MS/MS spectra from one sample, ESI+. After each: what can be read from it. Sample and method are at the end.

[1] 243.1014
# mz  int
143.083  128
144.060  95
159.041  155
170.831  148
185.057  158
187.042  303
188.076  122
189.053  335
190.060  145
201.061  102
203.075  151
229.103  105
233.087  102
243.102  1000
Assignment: Ion formula probably C15H15O3+. Much of the strong signal is not assigned to this ion. tR 295 s.

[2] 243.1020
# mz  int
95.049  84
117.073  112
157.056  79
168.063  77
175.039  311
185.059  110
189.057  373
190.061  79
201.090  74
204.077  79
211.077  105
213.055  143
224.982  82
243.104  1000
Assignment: Mass differences fit CH4O to 211.077, C5H8 to 175.039. Low-mass fragments fit 95.049 C6H7O+. tR 296 s.

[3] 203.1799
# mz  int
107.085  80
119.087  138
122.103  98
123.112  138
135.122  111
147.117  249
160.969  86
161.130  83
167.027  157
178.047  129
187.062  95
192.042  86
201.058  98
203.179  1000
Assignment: Ion formula C15H23+; adduct and structure open. tR 298 s.

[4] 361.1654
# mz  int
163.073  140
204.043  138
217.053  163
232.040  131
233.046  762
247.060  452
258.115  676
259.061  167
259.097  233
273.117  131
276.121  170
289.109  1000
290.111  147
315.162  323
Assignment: Ion formula C20H25O6+; adduct and structure open. A better scan would help confirm this. tR 300 s.

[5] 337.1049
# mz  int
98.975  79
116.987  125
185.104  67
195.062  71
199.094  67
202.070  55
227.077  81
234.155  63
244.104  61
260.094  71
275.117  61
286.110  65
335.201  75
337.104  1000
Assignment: Ion formula probably C18H18NaO5+. Another ion of the same compound would help confirm this. tR 301 s.

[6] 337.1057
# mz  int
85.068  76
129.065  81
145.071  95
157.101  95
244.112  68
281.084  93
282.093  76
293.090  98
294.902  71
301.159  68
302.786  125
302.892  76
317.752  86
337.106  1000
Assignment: Ion formula C18H18NaO5+; adduct and structure open. Another ion of the same compound would help confirm this. tR 302 s.

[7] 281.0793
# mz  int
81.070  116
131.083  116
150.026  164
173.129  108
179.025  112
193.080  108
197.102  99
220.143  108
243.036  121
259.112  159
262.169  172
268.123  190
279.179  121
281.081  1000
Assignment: Low-mass fragments fit 173.129 C8H17N2O2+, 81.070 C6H9+. tR 303 s.

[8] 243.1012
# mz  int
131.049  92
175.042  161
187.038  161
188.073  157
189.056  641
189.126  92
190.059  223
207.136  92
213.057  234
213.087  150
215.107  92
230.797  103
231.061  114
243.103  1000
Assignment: Ion formula C15H15O3+; adduct and structure open. tR 303 s.

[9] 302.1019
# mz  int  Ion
75.048  73
193.058  68
202.097  62
241.090  70
244.058  85
259.097  680  C15H15O4+ loss of HNCO
261.766  96
264.054  64
272.058  109
286.071  139  C15H12NO5+ loss of CH4
287.080  573  C15H13NO5+•
288.087  94
300.088  75
302.103  1000  C16H16NO5+ precursor
Assignment: C16H16NO5+; most likely C16H15NO5 as [M+H]+. No structure assigned. A better scan would help confirm this. tR 303 s.

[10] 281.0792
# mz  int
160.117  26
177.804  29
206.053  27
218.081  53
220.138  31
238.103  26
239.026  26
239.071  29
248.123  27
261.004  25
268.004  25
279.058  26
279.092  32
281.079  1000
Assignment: Ion formula probably C15H14NaO4+. Another ion of the same compound would help confirm this. tR 305 s.

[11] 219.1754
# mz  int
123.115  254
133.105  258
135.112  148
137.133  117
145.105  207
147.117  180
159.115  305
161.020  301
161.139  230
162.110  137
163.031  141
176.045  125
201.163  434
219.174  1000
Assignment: Ion formula probably C15H23O+. tR 305 s.

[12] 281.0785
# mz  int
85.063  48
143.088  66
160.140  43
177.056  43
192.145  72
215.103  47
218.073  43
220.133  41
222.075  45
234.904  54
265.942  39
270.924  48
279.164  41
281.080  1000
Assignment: Ion formula C15H14NaO4+; adduct and structure open. Another ion of the same compound would help confirm this. tR 306 s.

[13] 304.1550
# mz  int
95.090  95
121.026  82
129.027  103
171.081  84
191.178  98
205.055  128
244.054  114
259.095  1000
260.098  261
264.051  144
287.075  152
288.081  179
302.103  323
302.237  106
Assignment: Ion formula probably C17H22NO4+. A better scan would help confirm this. Much of the strong signal is not assigned to this ion. tR 306 s.

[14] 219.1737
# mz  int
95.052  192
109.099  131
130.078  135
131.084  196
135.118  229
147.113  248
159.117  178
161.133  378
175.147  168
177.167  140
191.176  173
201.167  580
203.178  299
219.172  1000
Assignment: Low-mass fragments fit 161.133 C12H17+, 159.117 C12H15+. tR 307 s.

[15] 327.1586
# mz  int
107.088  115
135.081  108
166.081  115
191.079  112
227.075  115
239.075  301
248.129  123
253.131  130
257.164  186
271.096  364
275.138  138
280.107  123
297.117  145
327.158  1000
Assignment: Ion formula C20H23O4+; adduct and structure open. A better scan would help confirm this. tR 308 s.

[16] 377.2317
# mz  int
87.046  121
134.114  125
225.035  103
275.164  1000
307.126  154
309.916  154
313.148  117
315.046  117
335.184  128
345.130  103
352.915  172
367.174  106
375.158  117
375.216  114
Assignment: Mass differences fit C3H6 to 335.184. tR 311 s.

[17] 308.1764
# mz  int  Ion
116.048  43
134.061  1000  C8H8NO+
135.063  74
144.080  71
165.103  34
175.124  33
308.176  807  C19H22N3O+ precursor
Assignment: C19H22N3O+; most likely C19H21N3O as [M+H]+. No structure assigned. A better scan would help confirm this. tR 312 s.
Structure candidates for C19H21N3O [M+H]+, most likely first: Evodiamide, CNc1ccccc1C(=O)N(C)CCc1c[nH]c2ccccc12 0.11 | other 0.89

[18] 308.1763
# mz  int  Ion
116.047  32
134.061  1000  C8H8NO+
135.062  39
144.082  81  C10H10N+
203.023  55
308.177  512  C19H22N3O+ precursor
Assignment: C19H22N3O+; most likely C19H21N3O as [M+H]+. No structure assigned. A better scan would help confirm this. tR 313 s.

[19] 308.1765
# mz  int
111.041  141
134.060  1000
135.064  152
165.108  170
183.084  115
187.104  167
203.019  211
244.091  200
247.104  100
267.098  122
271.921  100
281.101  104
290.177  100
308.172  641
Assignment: Ion formula probably C19H22N3O+. A better scan would help confirm this. tR 315 s.

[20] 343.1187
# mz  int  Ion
153.018  29  C7H5O4+
240.230  28
281.083  42
282.088  149  C17H14O4+•
285.075  58  C16H13O5+ loss of C3H6O
299.090  83
300.096  26
310.078  41
311.092  27  C18H15O5+ loss of CH4O
313.072  223  C17H13O6+ loss of C2H6
314.064  29
327.086  76  C18H15O6+ loss of CH4
328.089  24
343.119  1000  C19H19O6+ precursor
Assignment: C19H19O6+; most likely C19H18O6 as [M+H]+. No structure assigned. A better scan would help confirm this. tR 317 s.

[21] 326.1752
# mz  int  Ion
105.034  792  C7H5O+
117.070  49  C9H9+
121.066  139  C8H9O+
147.078  58
187.111  588  C13H15O+
205.121  133
242.114  60
243.105  49
259.092  46
274.117  56
291.130  58
308.167  1000
309.172  241
326.175  390  C20H24NO3+ precursor
Assignment: Ion formula probably C20H24NO3+. A better scan would help confirm this. tR 320 s.

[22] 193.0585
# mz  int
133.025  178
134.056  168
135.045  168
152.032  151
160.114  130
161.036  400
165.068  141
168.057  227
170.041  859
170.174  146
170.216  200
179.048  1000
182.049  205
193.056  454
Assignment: Probably not a sample metabolite as such: calcium adduct ion, CaC6H17O2S+. tR 320 s.

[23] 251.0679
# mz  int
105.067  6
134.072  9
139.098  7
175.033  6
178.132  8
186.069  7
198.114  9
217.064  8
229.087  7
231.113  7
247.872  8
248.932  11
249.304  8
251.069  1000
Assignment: Ion formula probably C14H12NaO3+. A better scan would help confirm this. tR 321 s.

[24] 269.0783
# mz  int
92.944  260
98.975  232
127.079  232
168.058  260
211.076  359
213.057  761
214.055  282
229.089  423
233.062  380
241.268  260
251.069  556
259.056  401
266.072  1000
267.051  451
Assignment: Ion formula probably C14H14NaO4+. A better scan would help confirm this. Much of the strong signal is not assigned to this ion. tR 321 s.

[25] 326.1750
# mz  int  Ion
105.034  1000  C7H5O+
121.062  166
185.061  153  C12H9O2+
187.106  367
205.123  303  C13H17O2+
206.123  170
229.083  126
255.065  117
290.086  130
297.112  137
308.165  695  C20H22NO2+ loss of H2O
309.165  230
324.119  117
326.171  294
Assignment: C20H24NO3+; most likely C20H23NO3 as [M+H]+. No structure assigned. tR 321 s.

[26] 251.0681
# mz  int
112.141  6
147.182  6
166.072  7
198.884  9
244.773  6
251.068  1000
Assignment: Ion formula probably C14H12NaO3+. A better scan would help confirm this. tR 322 s.

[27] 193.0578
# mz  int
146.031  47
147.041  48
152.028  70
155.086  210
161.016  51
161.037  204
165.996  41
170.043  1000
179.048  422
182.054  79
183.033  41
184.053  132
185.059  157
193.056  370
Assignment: Probably not a sample metabolite as such: calcium adduct ion, CaC6H17O2S+. tR 322 s.

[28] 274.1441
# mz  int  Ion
169.067  31
185.061  94  C12H9O2+ loss of C4H11NO
202.087  60  C12H12NO2+ loss of C4H8O
211.080  39
213.056  104
214.060  44
229.087  1000  C14H13O3+ loss of C2H7N
230.090  141
264.068  32
274.148  67
Assignment: Ion formula probably C16H20NO3+. A better scan would help confirm this. tR 323 s.

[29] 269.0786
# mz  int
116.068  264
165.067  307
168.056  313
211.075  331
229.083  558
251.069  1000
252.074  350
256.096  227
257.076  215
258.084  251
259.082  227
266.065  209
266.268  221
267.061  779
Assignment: Ion formula probably C14H14NaO4+. tR 324 s.

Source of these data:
Species: Citrus sinensis
Mass spectrometer: maXis 4G
Preparation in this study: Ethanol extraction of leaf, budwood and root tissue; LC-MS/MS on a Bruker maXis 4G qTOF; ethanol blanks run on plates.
Extract: ethanol
Disease rating: 3
Material: Leaf
Setting: orchard grove
Strain: Valencia scion
Genotype: rootstock Swingle
Title: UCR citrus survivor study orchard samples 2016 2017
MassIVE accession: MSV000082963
